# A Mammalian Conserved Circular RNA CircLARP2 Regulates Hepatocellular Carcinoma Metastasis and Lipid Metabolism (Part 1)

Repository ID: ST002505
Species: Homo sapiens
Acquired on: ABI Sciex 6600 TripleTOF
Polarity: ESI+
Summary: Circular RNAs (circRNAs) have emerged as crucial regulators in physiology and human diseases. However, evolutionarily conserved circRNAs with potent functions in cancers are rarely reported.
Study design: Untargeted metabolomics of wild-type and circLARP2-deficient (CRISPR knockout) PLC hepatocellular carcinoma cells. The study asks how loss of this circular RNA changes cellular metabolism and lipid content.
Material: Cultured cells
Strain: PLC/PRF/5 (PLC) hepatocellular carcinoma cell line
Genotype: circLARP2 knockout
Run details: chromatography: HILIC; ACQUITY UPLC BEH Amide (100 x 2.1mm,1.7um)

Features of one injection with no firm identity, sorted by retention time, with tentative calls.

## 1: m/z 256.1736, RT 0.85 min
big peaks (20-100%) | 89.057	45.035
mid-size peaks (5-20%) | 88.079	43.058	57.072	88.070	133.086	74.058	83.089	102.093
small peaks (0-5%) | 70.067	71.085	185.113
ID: Ion formula C10H26NO6+; adduct and structure open. Another ion of the same compound would help confirm this. Some main peaks are unassigned, so the spectrum may be mixed. The spectrum may be mixed.

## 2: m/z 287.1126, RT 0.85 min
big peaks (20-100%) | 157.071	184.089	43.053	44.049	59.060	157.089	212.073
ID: Fragments with one fitting formula: 59.060 C2H7N2+, 44.049 C2H6N+. Ranked ion formulas (unconfirmed): C14H15N4O3+ (score 0.36, explains 76%).

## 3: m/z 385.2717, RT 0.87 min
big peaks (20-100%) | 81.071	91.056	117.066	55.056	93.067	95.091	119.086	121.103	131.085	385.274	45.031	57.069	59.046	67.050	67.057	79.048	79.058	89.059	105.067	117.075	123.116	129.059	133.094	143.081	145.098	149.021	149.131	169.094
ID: Ion formula probably C25H37O3+. This spectrum alone may not be enough to confirm it. Some main peaks are unassigned, so the spectrum may be mixed.
